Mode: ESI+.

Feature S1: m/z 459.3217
70.065; 316 = C4H8N+,
84.044; 178 = C4H6NO+,
84.081; 776 = C5H10N+,
102.055; 183 = C4H8NO2+,
110.096; 455 = C7H12N+,
112.088; 55,
120.081; 1000 = C8H10N+,
121.085; 82,
129.102; 655 = C6H13N2O+,
130.106; 47,
157.097; 41 = C7H13N2O2+,
166.086; 549 = C9H12NO2+,
167.089; 86,
197.104; 50,
214.123; 41 = C14H16NO+,
222.122; 48,
231.111; 45,
240.133; 80,
277.118; 59,
390.266; 158 = C26H34N2O+•,
391.715; 56,
394.222; 70,
434.264; 83,
459.323; 607 = precursor
Result: Ion formula probably C27H43N2O4+. Estimated probability 0.77. The spectrum may be mixed. tR 6.2 min. Energy setting: 32.

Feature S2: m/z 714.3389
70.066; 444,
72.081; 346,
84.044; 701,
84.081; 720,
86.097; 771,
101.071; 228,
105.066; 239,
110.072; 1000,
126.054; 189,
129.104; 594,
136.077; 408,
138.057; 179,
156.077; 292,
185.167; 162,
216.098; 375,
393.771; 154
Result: Ranked ion formulas (unconfirmed): C39H46F2N7O2S+ 1.00. The first would be C39H45F2N7O2S as [M+H]+. Under C39H46F2N7O2S+: assigned ions: 156.077 C6H10N3O2+, 126.054 C6H8NO2+, 110.072 C5H8N3+, 105.066 C3H9N2O2+, 101.071 C4H9N2O+, 86.097 C5H12N+, 84.081 C5H10N+, 84.044 C4H6NO+, 72.081 C4H10N+, 70.066 C4H8N+. The spectrum may be mixed. tR 6.2 min. Energy setting: 32.

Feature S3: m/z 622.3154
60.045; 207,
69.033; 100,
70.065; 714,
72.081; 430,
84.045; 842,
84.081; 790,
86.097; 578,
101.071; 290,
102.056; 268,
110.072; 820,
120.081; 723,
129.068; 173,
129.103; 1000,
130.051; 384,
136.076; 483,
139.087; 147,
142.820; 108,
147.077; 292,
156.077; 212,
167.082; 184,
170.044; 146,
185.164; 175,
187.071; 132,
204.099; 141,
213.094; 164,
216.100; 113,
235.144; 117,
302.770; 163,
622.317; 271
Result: Small ions: 167.082 C8H11N2O2+, 156.077 C6H10N3O2+, 147.077 C5H11N2O3+, 136.076 C8H10NO+, 129.103 C6H13N2O+, 120.081 C8H10N+, 110.072 C5H8N3+, 101.071 C4H9N2O+, 86.097 C5H12N+, 84.081 C5H10N+, 84.045 C4H6NO+, 72.081 C4H10N+, 70.065 C4H8N+, 60.045 C2H6NO+. Often a marker: 136.076 (tyrosine immonium), 120.081 (phenylalanine immonium), 110.072 (histidine immonium); isomers are possible. The spectrum may be mixed. tR 6.2 min. Energy setting: 32.

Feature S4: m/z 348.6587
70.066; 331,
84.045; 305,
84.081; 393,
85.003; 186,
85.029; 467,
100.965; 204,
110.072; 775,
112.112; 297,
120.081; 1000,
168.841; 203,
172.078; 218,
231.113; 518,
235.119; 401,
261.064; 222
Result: Small ions: 120.081 C8H10N+, 112.112 C7H14N+, 110.072 C5H8N3+, 85.029 C4H5O2+, 84.081 C5H10N+, 84.045 C4H6NO+, 70.066 C4H8N+. Often a marker: 120.081 (phenylalanine immonium), 110.072 (histidine immonium), 84.081 (lysine or pipecolate immonium); isomers are possible. The spectrum may be mixed. tR 6.2 min. Energy setting: 32.

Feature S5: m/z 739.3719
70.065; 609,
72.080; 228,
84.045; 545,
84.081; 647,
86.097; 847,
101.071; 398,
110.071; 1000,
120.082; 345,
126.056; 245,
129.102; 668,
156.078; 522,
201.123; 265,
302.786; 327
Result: Small ions: 129.102 C6H13N2O+, 110.071 C5H8N3+, 101.071 C4H9N2O+, 86.097 C5H12N+, 84.081 C5H10N+, 84.045 C4H6NO+, 72.080 C4H10N+, 70.065 C4H8N+. Often a marker: 110.071 (histidine immonium), 86.097 (leucine or isoleucine immonium), 84.081 (lysine or pipecolate immonium); isomers are possible. tR 6.2 min. Energy setting: 32.

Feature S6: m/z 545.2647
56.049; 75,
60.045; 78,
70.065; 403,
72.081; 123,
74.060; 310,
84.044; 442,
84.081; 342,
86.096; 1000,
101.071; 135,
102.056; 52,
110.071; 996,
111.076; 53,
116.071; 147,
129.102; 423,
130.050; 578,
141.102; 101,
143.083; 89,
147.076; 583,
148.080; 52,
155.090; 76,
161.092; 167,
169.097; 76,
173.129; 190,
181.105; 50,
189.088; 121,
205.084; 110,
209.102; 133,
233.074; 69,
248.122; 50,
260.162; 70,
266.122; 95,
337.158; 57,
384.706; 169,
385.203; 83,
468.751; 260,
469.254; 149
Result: Ranked ion formulas (unconfirmed): C24H41N4O8S+ 0.13. Small ions: 161.092 C6H13N2O3+, 147.076 C5H11N2O3+, 141.102 C7H13N2O+, 130.050 C5H8NO3+, 129.102 C6H13N2O+, 116.071 C5H10NO2+, 110.071 C5H8N3+, 101.071 C4H9N2O+, 86.096 C5H12N+, 84.081 C5H10N+, 84.044 C4H6NO+, 74.060 C3H8NO+, 72.081 C4H10N+, 70.065 C4H8N+, 60.045 C2H6NO+, 56.049 C3H6N+. Often a marker: 110.071 (histidine immonium), 86.096 (leucine or isoleucine immonium), 84.081 (lysine or pipecolate immonium); isomers are possible. The spectrum may be mixed. tR 6.2 min. Energy setting: 32.

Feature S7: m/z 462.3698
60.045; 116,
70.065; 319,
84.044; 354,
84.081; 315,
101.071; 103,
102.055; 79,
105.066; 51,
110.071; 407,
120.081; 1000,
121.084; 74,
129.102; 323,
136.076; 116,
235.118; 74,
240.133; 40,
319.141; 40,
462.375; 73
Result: Ranked ion formulas (unconfirmed): C27H48N3O3+ 0.30. Small ions: 136.076 C8H10NO+, 129.102 C6H13N2O+, 120.081 C8H10N+, 110.071 C5H8N3+, 105.066 C3H9N2O2+, 102.055 C4H8NO2+, 101.071 C4H9N2O+, 84.081 C5H10N+, 84.044 C4H6NO+, 70.065 C4H8N+, 60.045 C2H6NO+. Often a marker: 120.081 (phenylalanine immonium), 110.071 (histidine immonium), 84.081 (lysine or pipecolate immonium); isomers are possible. The spectrum may be mixed. tR 6.2 min. Energy setting: 32.

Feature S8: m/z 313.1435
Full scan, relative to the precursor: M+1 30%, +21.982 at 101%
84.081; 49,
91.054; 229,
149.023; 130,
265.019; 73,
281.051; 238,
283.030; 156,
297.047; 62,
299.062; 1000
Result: Small ions: 149.023 C8H5O3+, 91.054 C7H7+. Often a marker: 91.054 (benzyl or tropylium); isomers are possible. tR 6.2 min. Energy setting: 32.

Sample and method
Organism or sample type: Homo sapiens
Acquired on: Thermo Q Exactive HF-X Orbitrap
Birth outcome: Not-live birth
Material: seminal plasma
Clinical group: low semen quality
This injection: seminal quality: LSQ; chromatography: Reversed phase; Acquity UPLC HSS T3 C18 (100 x 2.1mm, 1.8um)
Study: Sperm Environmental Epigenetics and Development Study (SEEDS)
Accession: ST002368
